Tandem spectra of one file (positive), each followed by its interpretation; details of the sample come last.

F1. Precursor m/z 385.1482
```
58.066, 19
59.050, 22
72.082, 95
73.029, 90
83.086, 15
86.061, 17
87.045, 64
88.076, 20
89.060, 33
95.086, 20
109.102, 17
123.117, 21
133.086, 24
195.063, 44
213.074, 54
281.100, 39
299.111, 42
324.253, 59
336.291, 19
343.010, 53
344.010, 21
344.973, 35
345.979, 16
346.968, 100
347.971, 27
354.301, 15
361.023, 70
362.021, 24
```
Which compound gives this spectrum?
Best ion formula, uncertain: C16H26NaO9+. A better scan would help confirm this. Much of the strong signal is not assigned to this ion. RT = 199 s

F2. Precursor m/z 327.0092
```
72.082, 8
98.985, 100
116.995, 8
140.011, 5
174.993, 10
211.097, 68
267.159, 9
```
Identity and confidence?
Best ion formula, uncertain: C9H19Cl3O4P+. This spectrum alone may not be enough to confirm it. RT = 202 s

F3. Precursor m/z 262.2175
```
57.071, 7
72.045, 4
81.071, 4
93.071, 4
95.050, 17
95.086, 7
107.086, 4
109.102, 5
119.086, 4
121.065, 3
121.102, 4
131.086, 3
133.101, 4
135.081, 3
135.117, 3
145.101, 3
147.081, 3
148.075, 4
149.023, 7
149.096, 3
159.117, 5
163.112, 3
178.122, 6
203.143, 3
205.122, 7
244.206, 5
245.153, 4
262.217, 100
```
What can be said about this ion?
Small ions: 159.117 C12H15+, 145.101 C11H13+, 135.117 C10H15+, 135.081 C9H11O+, 133.101 C10H13+, 131.086 C10H11+, 121.102 C9H13+, 121.065 C8H9O+, 119.086 C9H11+, 109.102 C8H13+, 107.086 C8H11+, 95.086 C7H11+, 95.050 C6H7O+, 93.071 C7H9+, 81.071 C6H9+, 72.045 C3H6NO+, 57.071 C4H9+. Formula: undetermined. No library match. RT = 204 s

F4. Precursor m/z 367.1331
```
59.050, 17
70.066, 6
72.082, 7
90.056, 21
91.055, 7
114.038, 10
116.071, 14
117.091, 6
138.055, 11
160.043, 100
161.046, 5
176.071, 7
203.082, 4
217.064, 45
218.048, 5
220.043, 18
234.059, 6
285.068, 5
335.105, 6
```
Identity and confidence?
Tentatively COC(=O)C(NC(=O)Cc1ccccc1)C1NC(C(=O)O)C(C)(C)S1 (C17H22N2O5S, [M+H]+). Confidence 0.70. RT = 204 s.
Ranked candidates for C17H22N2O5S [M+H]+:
COC(=O)C(NC(=O)Cc1ccccc1)C1NC(C(=O)O)C(C)(C)S1, p=70%
other, p=30%
Peaks:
m/z 59.050 C3H7O+
m/z 70.066 C4H8N+
m/z 72.082 C4H10N+
m/z 90.056 C3H8NO2+
m/z 91.055 C7H7+
m/z 114.038 C5H8NS+
m/z 116.071 C5H10NO2+
m/z 117.091 C6H13O2+
m/z 138.055 C7H8NO2+
m/z 160.043 C6H10NO2S+
m/z 176.071 C10H10NO2+
m/z 203.082 C11H11N2O2+
m/z 217.064 C8H13N2O3S+
m/z 220.043 C11H10NO2S+
m/z 234.059 C12H12NO2S+

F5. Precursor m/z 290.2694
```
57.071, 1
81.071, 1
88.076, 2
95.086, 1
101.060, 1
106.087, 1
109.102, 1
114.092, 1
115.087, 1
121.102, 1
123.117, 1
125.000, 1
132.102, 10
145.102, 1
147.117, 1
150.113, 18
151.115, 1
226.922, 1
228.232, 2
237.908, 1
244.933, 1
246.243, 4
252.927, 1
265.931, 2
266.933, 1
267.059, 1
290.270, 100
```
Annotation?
Tentatively decyl-tris(2-hydroxyethyl)azanium, CCCCCCCCCC[N+](CCO)(CCO)CCO or a related isomer (C16H36NO3, [M]+). Confidence 0.60. RT = 205 s.
Ranked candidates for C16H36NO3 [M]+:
decyl-tris(2-hydroxyethyl)azanium, CCCCCCCCCC[N+](CCO)(CCO)CCO, p=60%
other, p=40%
Peaks:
m/z 57.071 C4H9+
m/z 81.071 C6H9+
m/z 88.076 C4H10NO+
m/z 95.086 C7H11+
m/z 101.060 C5H9O2+
m/z 106.087 C4H12NO2+
m/z 109.102 C8H13+
m/z 114.092 C6H12NO+
m/z 121.102 C9H13+
m/z 123.117 C9H15+
m/z 132.102 C6H14NO2+
m/z 147.117 C11H15+
m/z 150.113 C6H16NO3+
m/z 228.232 C14H30NO+
m/z 246.243 C14H32NO2+
m/z 290.270 precursor

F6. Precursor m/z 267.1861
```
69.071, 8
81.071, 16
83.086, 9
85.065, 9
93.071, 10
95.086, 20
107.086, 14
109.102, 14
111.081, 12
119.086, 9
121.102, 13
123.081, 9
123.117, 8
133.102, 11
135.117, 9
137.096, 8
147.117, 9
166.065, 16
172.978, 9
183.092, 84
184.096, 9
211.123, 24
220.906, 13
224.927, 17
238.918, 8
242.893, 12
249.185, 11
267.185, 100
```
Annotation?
Likely formula C18H22N2 ([M+H]+, ion C18H23N2+). A better scan would help confirm this. Confidence 0.71. RT = 205 s.
Ranked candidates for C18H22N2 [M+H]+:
CC(C)CC(C)N=C1C=CC(=Nc2ccccc2)C=C1, p=10%
other, p=90%
Peaks:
m/z 69.071 C5H9+
m/z 81.071 C6H9+
m/z 83.086 C6H11+
m/z 93.071 C7H9+
m/z 95.086 C7H11+
m/z 107.086 C8H11+
m/z 109.102 C8H13+
m/z 119.086 C9H11+
m/z 121.102 C9H13+
m/z 123.117 C9H15+
m/z 133.102 C10H13+
m/z 135.117 C10H15+
m/z 147.117 C11H15+
m/z 166.065 C12H8N+
m/z 183.092 C12H11N2+
m/z 211.123 C14H15N2+
m/z 267.185 precursor

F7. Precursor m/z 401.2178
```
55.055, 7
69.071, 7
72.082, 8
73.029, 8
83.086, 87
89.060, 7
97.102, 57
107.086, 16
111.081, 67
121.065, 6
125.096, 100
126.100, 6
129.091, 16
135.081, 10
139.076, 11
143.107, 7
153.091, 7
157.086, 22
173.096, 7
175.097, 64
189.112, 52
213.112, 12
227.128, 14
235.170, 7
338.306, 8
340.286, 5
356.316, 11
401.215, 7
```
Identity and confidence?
Best ion formula, uncertain: C20H33O8+. Confidence 0.70. RT = 206 s.
Peaks:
m/z 55.055 C4H7+
m/z 69.071 C5H9+
m/z 73.029 C3H5O2+
m/z 83.086 C6H11+
m/z 89.060 C4H9O2+
m/z 97.102 C7H13+
m/z 107.086 C8H11+
m/z 111.081 C7H11O+
m/z 121.065 C8H9O+
m/z 125.096 C8H13O+
m/z 129.091 C7H13O2+
m/z 135.081 C9H11O+
m/z 139.076 C8H11O2+
m/z 143.107 C8H15O2+
m/z 153.091 C9H13O2+
m/z 157.086 C8H13O3+
m/z 173.096 C12H13O+
m/z 175.097 C8H15O4+
m/z 189.112 C9H17O4+
m/z 213.112 C11H17O4+
m/z 227.128 C12H19O4+
m/z 235.170 C15H23O2+
m/z 401.215 precursor

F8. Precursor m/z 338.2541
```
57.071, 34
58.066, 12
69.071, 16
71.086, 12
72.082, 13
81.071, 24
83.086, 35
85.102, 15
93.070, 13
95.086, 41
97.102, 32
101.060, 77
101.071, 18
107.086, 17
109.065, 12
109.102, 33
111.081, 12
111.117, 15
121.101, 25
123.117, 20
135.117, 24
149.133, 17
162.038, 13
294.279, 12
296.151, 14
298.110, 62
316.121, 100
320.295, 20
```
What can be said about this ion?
Small ions: 135.117 C10H15+, 123.117 C9H15+, 121.101 C9H13+, 111.117 C8H15+, 111.081 C7H11O+, 109.102 C8H13+, 109.065 C7H9O+, 107.086 C8H11+, 101.071 C4H9N2O+, 101.060 C5H9O2+, 97.102 C7H13+, 95.086 C7H11+, 93.070 C7H9+, 85.102 C6H13+, 83.086 C6H11+, 81.071 C6H9+, 72.082 C4H10N+, 71.086 C5H11+, 69.071 C5H9+, 58.066 C3H8N+, 57.071 C4H9+. Formula: undetermined. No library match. RT = 206 s

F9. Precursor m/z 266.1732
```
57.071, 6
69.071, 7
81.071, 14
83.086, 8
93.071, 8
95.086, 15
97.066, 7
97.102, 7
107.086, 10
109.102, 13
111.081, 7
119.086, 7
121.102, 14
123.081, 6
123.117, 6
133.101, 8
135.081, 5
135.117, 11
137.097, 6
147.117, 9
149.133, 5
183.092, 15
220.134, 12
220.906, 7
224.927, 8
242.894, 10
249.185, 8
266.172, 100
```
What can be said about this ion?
Likely formula C13H25NO3 ([M+Na]+, ion C13H25NNaO3+). Another ion of the same compound would help confirm this. Confidence 0.79. RT = 207 s.
Peaks:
m/z 57.071 C4H9+
m/z 69.071 C5H9+
m/z 81.071 C6H9+
m/z 83.086 C6H11+
m/z 93.071 C7H9+
m/z 95.086 C7H11+
m/z 97.066 C6H9O+
m/z 97.102 C7H13+
m/z 107.086 C8H11+
m/z 109.102 C8H13+
m/z 111.081 C7H11O+
m/z 119.086 C9H11+
m/z 121.102 C9H13+
m/z 123.081 C8H11O+
m/z 123.117 C9H15+
m/z 133.101 C10H13+
m/z 135.081 C9H11O+
m/z 135.117 C10H15+
m/z 137.097 C9H13O+
m/z 147.117 C11H15+
m/z 149.133 C11H17+
m/z 266.172 precursor

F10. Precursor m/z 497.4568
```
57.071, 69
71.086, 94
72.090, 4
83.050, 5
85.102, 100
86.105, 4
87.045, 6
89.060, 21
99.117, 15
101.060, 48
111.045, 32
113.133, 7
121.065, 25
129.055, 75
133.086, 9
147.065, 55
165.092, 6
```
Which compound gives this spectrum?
Best ion formula, uncertain: C31H61O4+. This spectrum alone may not be enough to confirm it. Confidence 0.54. RT = 208 s.
Peaks:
m/z 57.071 C4H9+
m/z 71.086 C5H11+
m/z 83.050 C5H7O+
m/z 85.102 C6H13+
m/z 87.045 C4H7O2+
m/z 99.117 C7H15+
m/z 101.060 C5H9O2+
m/z 111.045 C6H7O2+
m/z 113.133 C8H17+
m/z 121.065 C8H9O+
m/z 129.055 C6H9O3+
m/z 147.065 C6H11O4+
m/z 165.092 C10H13O2+

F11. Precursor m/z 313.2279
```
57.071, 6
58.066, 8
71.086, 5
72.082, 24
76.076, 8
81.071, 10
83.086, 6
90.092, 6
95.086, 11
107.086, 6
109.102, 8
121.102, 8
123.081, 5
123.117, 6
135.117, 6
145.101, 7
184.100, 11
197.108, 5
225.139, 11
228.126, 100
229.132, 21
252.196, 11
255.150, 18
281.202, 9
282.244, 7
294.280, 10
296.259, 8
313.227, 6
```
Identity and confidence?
Best ion formula, uncertain: C20H29N2O+. Confidence 0.53. RT = 210 s.
Peaks:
m/z 57.071 C4H9+
m/z 58.066 C3H8N+
m/z 71.086 C5H11+
m/z 72.082 C4H10N+
m/z 76.076 C3H10NO+
m/z 81.071 C6H9+
m/z 83.086 C6H11+
m/z 90.092 C4H12NO+
m/z 95.086 C7H11+
m/z 107.086 C8H11+
m/z 109.102 C8H13+
m/z 121.102 C9H13+
m/z 123.081 C8H11O+
m/z 123.117 C9H15+
m/z 135.117 C10H15+
m/z 145.101 C11H13+
m/z 184.100 C12H12N2+•
m/z 197.108 C13H13N2+
m/z 225.139 C15H17N2+
m/z 228.126 C14H16N2O+•
m/z 255.150 C16H19N2O+
m/z 281.202 C19H25N2+
m/z 313.227 precursor

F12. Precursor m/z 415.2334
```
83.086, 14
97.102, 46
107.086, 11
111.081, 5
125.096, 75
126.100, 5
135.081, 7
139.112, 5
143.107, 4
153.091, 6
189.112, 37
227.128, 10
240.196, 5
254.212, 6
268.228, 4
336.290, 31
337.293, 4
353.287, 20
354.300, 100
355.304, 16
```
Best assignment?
Ion formula C21H35O8+; adduct and structure open. A better scan would help confirm this. Confidence 0.92. RT = 210 s.
Peaks:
m/z 83.086 C6H11+
m/z 97.102 C7H13+
m/z 107.086 C8H11+
m/z 111.081 C7H11O+
m/z 125.096 C8H13O+
m/z 135.081 C9H11O+
m/z 139.112 C9H15O+
m/z 143.107 C8H15O2+
m/z 153.091 C9H13O2+
m/z 189.112 C9H17O4+
m/z 227.128 C12H19O4+

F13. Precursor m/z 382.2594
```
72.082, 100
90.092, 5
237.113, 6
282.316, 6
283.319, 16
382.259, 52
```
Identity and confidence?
Best ion formula, uncertain: C21H36NO5+. Confidence 0.62. RT = 210 s.
Peaks:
m/z 72.082 C4H10N+
m/z 90.092 C4H12NO+
m/z 237.113 C13H17O4+
m/z 382.259 precursor

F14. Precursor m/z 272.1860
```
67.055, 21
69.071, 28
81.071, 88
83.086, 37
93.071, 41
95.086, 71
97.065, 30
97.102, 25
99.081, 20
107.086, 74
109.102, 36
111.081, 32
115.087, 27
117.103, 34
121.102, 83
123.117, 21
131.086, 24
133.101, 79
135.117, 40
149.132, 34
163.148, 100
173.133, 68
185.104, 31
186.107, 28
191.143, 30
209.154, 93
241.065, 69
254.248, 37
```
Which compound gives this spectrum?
Likely formula C14H22O4 ([M+NH4]+, ion C14H26NO4+). Confidence 0.82. RT = 210 s.
Peaks:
m/z 67.055 C5H7+
m/z 69.071 C5H9+
m/z 81.071 C6H9+
m/z 83.086 C6H11+
m/z 93.071 C7H9+
m/z 95.086 C7H11+
m/z 97.065 C6H9O+
m/z 97.102 C7H13+
m/z 99.081 C6H11O+
m/z 107.086 C8H11+
m/z 109.102 C8H13+
m/z 111.081 C7H11O+
m/z 121.102 C9H13+
m/z 123.117 C9H15+
m/z 131.086 C10H11+
m/z 133.101 C10H13+
m/z 135.117 C10H15+
m/z 149.132 C11H17+
m/z 163.148 C12H19+
m/z 173.133 C13H17+
m/z 191.143 C13H19O+
m/z 209.154 C13H21O2+

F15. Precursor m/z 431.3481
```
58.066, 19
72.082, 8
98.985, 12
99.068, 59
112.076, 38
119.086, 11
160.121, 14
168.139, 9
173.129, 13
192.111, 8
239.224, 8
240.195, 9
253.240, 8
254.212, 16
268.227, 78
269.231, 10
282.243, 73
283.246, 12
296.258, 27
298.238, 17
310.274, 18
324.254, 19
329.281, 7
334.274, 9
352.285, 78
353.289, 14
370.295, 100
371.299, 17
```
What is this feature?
Formula candidates: C23H47N2O5+ (79% of fragment height). If right, neutral C23H46N2O5, [M+H]+. If C23H47N2O5+: main product ions: 370.295 C21H40NO4+, 352.285 C21H38NO3+, 334.274 C21H36NO2+, 329.281 C18H37N2O3+, 310.274 C19H36NO2+, 298.238 C17H32NO3+, 296.258 C18H34NO2+, 282.243 C17H32NO2+, 268.227 C16H30NO2+, 254.212 C15H28NO2+, 173.129 C8H17N2O2+, 168.139 C10H18NO+, 119.086 C9H11+, 112.076 C6H10NO+, 72.082 C4H10N+, 58.066 C3H8N+. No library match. RT = 213 s

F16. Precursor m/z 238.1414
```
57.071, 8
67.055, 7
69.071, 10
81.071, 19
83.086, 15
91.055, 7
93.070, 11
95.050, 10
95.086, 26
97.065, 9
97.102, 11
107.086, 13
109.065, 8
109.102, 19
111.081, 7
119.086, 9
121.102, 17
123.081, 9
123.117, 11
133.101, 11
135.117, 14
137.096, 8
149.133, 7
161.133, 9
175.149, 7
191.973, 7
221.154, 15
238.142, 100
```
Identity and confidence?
[M+Na]+ of C11H21NO3, probably Ethyl 3-(N-butylacetamido)propionate, CCCCN(CCC(=O)OCC)C(C)=O. Likely class: Carboxylic acids and derivatives. Another ion of the same compound would help confirm this. Confidence 0.82. RT = 213 s.
Peaks:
m/z 57.071 C4H9+
m/z 67.055 C5H7+
m/z 69.071 C5H9+
m/z 81.071 C6H9+
m/z 83.086 C6H11+
m/z 91.055 C7H7+
m/z 93.070 C7H9+
m/z 95.050 C6H7O+
m/z 95.086 C7H11+
m/z 97.065 C6H9O+
m/z 97.102 C7H13+
m/z 107.086 C8H11+
m/z 109.065 C7H9O+
m/z 109.102 C8H13+
m/z 111.081 C7H11O+
m/z 119.086 C9H11+
m/z 121.102 C9H13+
m/z 123.081 C8H11O+
m/z 123.117 C9H15+
m/z 133.101 C10H13+
m/z 135.117 C10H15+
m/z 137.096 C9H13O+
m/z 149.133 C11H17+
m/z 238.142 precursor

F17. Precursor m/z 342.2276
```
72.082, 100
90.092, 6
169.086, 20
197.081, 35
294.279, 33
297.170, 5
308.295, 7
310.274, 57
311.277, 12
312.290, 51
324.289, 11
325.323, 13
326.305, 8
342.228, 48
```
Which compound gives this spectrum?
Small ions: 90.092 C4H12NO+, 72.082 C4H10N+. Formula: undetermined. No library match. RT = 214 s

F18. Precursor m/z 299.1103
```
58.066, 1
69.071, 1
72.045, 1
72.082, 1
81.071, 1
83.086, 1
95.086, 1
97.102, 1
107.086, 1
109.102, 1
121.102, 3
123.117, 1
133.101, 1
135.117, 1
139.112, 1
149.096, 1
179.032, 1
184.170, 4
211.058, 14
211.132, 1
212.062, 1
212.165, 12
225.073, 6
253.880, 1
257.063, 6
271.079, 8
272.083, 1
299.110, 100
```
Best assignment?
Tentatively Triethyl citrate, CCOC(=O)CC(O)(CC(=O)OCC)C(=O)OCC (C12H20O7, [M+Na]+). Likely class: Carboxylic acids and derivatives. Confidence 0.56. RT = 214 s.
Ranked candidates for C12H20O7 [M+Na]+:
Triethyl citrate, CCOC(=O)CC(O)(CC(=O)OCC)C(=O)OCC, p=56%
other, p=44%
Peaks:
m/z 69.071 C5H9+
m/z 81.071 C6H9+
m/z 83.086 C6H11+
m/z 95.086 C7H11+
m/z 97.102 C7H13+
m/z 107.086 C8H11+
m/z 109.102 C8H13+
m/z 121.102 C9H13+
m/z 123.117 C9H15+
m/z 133.101 C10H13+
m/z 135.117 C10H15+
m/z 139.112 C9H15O+
m/z 149.096 C10H13O+
m/z 179.032 C7H8NaO4+
m/z 211.058 C8H12NaO5+
m/z 225.073 C9H14NaO5+
m/z 257.063 C9H14NaO7+
m/z 271.079 C10H16NaO7+
m/z 299.110 precursor

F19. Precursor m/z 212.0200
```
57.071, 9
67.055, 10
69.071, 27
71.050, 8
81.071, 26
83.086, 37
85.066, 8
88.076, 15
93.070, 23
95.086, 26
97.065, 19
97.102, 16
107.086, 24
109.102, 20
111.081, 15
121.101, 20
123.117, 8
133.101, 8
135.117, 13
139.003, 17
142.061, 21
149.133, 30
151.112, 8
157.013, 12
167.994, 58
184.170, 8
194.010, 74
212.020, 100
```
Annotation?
Best ion formula, uncertain: C9H10NOS2+. This spectrum alone may not be enough to confirm it. RT = 214 s

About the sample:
Mass spectrometer: Q Exactive Plus
Study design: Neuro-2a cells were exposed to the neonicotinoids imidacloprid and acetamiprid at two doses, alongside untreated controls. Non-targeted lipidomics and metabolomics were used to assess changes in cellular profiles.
Run type: pooled QC
Study: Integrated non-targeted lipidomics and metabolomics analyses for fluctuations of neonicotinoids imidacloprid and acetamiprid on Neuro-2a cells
